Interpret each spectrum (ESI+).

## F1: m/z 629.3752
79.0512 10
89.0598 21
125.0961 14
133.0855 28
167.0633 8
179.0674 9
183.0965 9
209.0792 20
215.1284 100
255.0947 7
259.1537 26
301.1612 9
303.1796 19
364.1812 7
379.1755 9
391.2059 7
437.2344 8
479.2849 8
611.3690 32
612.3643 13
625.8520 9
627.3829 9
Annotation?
C29H57O14+; most likely C29H56O14 as [M+H]+. No structure assigned. A better scan would help confirm this. RT 3.8 min.
Peaks:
  89.0598: C4H9O2+
  125.0961: C8H13O+
  133.0855: C6H13O3+
  215.1284: C11H19O4+
  259.1537: C13H23O5+
  303.1796: C15H27O6+
  479.2849: C23H43O10+
Possible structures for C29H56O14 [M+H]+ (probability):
  O=C(O)CCCCCCCC(=O)OCCOCCOCCOCCOCCOCCOCCOCCOCCOCCO (in silico) (0.18)
  none of these (0.82)

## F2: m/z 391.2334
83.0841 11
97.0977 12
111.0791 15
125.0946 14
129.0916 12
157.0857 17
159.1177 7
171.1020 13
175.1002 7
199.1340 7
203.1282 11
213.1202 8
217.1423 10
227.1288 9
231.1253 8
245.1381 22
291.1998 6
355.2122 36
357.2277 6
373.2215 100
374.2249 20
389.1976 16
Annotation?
Tentative composition C19H35O8+. A better scan would help confirm this. RT 3.8 min.
Peaks:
  129.0916: C7H13O2+
  157.0857: C8H13O3+
  171.1020: C9H15O3+
  203.1282: C10H19O4+
  217.1423: C11H21O4+
  245.1381: C12H21O5+
  355.2122: C19H31O6+ (2 H2O lost)
  373.2215: C19H33O7+ (H2O lost)
Possible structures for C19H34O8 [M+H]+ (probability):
  CCC(CC(C)C(=O)OCC(O)COC(=O)CCCCCCO)C(=O)OC (0.13)
  none of these (0.87)

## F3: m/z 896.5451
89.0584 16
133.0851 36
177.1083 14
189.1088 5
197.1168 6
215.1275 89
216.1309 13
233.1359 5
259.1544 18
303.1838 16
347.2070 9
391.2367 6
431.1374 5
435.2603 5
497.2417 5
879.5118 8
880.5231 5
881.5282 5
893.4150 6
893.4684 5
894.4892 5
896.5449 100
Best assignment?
Tentative composition C40H82NO20+. RT 3.8 min.
Peaks:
  133.0851: C6H13O3+
  197.1168: C11H17O3+
  215.1275: C11H19O4+
  259.1544: C13H23O5+
  347.2070: C17H31O7+
  431.1374: C15H27O14+
  879.5118: C40H79O20+ (NH3 lost)
  896.5449: C40H82NO20+ (precursor)
Possible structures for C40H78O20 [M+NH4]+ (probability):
  O=C(O)CCCCCCCC(=O)OCCOCCOCCOCCOCCOCCOCCOCCOCCOCCOCCOCCOCCOCCOCC(O)CO (in silico) (0.20)
  none of these (0.80)

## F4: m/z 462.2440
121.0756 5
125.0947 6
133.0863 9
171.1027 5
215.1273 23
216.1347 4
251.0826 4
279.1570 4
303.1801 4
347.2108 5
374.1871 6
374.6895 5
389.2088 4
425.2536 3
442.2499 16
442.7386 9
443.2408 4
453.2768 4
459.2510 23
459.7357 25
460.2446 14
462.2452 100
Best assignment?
Fragments with one fitting formula: 133.0863 C6H13O3+, 121.0756 C7H9N2+. Often a marker: 133.0863 (polyethylene glycol unit); isomers are possible. RT 3.8 min.

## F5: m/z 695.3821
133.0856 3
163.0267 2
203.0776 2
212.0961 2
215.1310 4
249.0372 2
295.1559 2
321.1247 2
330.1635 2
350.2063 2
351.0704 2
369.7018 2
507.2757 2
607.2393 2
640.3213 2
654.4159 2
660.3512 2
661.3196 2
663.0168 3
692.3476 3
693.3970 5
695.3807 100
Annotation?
Composition C31H60NaO15+; not identified further. This ion alone may not settle the call. RT 3.8 min.

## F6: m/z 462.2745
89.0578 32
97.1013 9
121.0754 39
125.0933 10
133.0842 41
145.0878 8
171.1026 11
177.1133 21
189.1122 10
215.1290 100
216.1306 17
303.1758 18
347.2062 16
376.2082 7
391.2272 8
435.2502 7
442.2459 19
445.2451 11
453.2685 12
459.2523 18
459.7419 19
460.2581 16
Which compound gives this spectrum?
Fragments with one fitting formula: 121.0754 C7H9N2+, 97.1013 C7H13+. RT 3.8 min.

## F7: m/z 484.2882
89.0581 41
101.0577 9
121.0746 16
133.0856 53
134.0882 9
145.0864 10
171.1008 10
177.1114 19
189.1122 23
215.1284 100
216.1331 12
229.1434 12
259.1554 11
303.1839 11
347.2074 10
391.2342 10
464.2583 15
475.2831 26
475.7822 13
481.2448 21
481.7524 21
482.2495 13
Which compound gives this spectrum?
Tentative composition C25H42NO8+. A better scan would help confirm this. RT 3.8 min.
Peaks:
  133.0856: C6H13O3+
  145.0864: C7H13O3+
  171.1008: C9H15O3+
  177.1114: C8H17O4+
  189.1122: C9H17O4+
  215.1284: C11H19O4+
  229.1434: C12H21O4+
  259.1554: C16H21NO2+•
  347.2074: C17H31O7+
  391.2342: C22H33NO5+•

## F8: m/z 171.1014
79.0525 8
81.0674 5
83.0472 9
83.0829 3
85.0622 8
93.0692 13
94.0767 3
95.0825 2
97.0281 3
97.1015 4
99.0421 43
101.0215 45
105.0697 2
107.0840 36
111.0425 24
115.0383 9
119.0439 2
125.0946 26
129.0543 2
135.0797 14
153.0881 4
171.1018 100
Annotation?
Composition C9H15O3+; not identified further. A better scan would help confirm this. RT 3.9 min.
